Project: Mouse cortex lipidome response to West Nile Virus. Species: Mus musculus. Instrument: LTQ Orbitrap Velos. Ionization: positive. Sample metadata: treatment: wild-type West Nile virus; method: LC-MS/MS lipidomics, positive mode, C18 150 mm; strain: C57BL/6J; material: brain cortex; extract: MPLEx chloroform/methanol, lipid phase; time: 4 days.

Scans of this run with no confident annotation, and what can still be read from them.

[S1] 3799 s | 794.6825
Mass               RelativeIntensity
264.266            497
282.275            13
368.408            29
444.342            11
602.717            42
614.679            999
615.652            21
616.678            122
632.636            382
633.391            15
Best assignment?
Ion formula probably C48H92NO7+.

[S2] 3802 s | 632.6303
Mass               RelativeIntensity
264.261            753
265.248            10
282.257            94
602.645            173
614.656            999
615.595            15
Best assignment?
The ion is C42H82NO2+. This scan alone may not settle the call. Much of the strong signal is not assigned to this ion.

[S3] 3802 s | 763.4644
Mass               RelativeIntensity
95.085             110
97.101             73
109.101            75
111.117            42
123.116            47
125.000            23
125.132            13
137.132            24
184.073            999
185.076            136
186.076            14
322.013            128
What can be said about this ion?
Low-mass fragments fit 109.101 C8H13+, 97.101 C7H13+, 95.085 C7H11+. No formula scored well. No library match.

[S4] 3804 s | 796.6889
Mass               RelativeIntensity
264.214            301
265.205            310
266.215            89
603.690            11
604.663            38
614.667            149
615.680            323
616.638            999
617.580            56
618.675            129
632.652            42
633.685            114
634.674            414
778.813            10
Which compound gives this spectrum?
Ion formula probably C48H92NO7+. The selected precursor is its M+2 isotope peak.

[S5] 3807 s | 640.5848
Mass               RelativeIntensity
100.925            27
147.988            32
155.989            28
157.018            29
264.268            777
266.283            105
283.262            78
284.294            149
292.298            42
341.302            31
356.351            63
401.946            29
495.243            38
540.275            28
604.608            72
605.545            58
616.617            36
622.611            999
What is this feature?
Ion formula probably C39H78NO5+. This scan alone may not settle the call.

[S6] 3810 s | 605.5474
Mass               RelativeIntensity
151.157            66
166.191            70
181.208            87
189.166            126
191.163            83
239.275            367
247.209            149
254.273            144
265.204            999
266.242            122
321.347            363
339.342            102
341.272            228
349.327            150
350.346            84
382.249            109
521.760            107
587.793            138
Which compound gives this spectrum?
The ion is C39H73O4+. This scan alone may not settle the call.

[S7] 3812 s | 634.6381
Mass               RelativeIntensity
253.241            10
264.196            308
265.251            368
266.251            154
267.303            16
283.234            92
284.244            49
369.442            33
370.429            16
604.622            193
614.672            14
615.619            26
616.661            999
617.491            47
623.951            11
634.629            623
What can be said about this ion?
Ion formula probably C42H82NO2+. The selected precursor is its M+2 isotope peak.

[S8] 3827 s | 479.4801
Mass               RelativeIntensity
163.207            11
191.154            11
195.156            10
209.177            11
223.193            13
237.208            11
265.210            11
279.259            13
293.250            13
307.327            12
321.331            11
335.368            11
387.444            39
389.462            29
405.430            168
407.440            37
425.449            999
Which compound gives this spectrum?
Ion formula probably C32H63O2+. This scan alone may not settle the call.

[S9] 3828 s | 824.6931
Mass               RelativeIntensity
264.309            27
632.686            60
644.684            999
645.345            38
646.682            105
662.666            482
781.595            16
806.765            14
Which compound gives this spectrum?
Lipid HexCer 43:2;O2 (C49H93NO8, [M+H]+); chains and positions are not fixed. This scan alone may not settle the call.

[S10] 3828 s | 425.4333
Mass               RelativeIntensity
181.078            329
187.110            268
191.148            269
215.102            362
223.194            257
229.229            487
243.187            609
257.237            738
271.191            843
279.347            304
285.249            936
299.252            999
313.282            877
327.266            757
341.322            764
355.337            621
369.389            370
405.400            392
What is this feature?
Ion formula probably C28H57O2+. Much of the strong signal is not assigned to this ion.

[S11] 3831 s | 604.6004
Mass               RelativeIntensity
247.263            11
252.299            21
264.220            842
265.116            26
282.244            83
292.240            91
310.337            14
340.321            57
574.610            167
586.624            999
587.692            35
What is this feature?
Ion formula probably C40H78NO2+. This scan alone may not settle the call. Much of the strong signal is not assigned to this ion.

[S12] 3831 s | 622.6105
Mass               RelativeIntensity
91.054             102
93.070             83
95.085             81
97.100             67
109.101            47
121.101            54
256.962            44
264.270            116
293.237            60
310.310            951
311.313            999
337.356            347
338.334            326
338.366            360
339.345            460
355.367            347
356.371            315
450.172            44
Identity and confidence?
Ion formula probably C40H80NO3+. Much of the strong signal is not assigned to this ion.

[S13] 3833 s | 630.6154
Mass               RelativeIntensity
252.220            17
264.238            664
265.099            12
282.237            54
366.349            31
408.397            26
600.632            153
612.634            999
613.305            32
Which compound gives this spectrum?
The ion is C42H80NO2+. This scan alone may not settle the call. Much of the strong signal is not assigned to this ion.

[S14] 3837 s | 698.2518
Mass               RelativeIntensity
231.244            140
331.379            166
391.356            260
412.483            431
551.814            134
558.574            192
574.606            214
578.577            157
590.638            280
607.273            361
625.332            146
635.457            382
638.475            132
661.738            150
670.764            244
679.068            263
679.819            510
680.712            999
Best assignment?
Reads as siloxane background ion. This scan alone may not settle the call.

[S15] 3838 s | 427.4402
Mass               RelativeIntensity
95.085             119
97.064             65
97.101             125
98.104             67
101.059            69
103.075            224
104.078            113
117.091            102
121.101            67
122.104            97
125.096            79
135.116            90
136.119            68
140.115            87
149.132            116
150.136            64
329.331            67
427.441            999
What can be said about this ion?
Low-mass fragments fit 149.132 C11H17+, 117.091 C6H13O2+, 103.075 C5H11O2+, 97.101 C7H13+, 95.085 C7H11+. No formula scored well. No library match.

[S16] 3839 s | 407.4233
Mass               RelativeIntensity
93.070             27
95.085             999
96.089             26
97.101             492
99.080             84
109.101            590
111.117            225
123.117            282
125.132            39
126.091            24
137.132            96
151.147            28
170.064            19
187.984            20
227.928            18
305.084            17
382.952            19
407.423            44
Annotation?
Ion C28H55O+, likely [M+H]+ of C28H54O; structure open.

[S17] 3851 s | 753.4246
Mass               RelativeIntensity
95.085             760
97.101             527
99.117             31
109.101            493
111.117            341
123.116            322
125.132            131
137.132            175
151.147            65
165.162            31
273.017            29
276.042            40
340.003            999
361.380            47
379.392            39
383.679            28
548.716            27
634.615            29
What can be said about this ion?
Low-mass fragments fit 123.116 C9H15+, 111.117 C8H15+, 109.101 C8H13+, 97.101 C7H13+, 95.085 C7H11+. No formula scored well. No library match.

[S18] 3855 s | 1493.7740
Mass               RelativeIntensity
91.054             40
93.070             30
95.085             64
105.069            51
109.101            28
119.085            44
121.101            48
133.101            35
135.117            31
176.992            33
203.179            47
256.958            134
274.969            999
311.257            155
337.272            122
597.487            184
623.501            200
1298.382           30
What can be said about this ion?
Low-mass fragments fit 105.069 C8H9+, 95.085 C7H11+. No formula scored well. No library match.

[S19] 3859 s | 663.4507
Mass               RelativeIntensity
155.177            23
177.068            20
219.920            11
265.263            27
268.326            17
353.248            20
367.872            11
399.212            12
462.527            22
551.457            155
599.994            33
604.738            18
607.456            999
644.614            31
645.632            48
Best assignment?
The ion is C42H64O4P+. This scan alone may not settle the call.

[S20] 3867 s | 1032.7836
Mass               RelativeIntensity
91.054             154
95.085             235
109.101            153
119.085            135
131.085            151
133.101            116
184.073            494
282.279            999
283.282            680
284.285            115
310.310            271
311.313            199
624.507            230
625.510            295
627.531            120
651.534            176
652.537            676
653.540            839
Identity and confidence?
Ion formula probably C61H109NO9P+. The selected precursor is its M+2 isotope peak.

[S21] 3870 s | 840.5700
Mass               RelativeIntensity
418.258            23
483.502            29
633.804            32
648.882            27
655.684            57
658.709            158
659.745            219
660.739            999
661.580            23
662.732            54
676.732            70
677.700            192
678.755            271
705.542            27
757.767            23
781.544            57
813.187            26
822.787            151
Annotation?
Ion formula probably C46H83NO10P+. Much of the strong signal is not assigned to this ion.

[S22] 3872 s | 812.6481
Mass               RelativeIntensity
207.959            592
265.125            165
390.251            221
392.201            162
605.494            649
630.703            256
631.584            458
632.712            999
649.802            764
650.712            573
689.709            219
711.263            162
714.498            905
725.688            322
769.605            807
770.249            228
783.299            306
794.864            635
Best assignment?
The ion is C47H91NO7P+. This scan alone may not settle the call.

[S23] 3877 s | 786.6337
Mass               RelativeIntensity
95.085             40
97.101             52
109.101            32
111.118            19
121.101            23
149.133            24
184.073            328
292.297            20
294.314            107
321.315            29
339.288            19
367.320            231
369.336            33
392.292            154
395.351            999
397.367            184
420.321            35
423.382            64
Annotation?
A weak lead: PE O-40:2, C45H88NO7P, [M+H]+.

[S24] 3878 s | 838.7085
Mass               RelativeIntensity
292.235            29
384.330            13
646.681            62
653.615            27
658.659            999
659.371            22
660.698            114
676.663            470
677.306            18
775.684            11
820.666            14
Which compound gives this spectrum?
Ion C50H96NO8+, likely [M+H]+ of C50H95NO8; structure open. Likely class: Sphingolipids.

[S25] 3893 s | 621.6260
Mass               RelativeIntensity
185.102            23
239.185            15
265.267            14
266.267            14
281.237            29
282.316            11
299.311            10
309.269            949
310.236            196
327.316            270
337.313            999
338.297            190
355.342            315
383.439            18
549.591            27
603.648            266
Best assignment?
The ion is C40H81N2O2+. This scan alone may not settle the call.
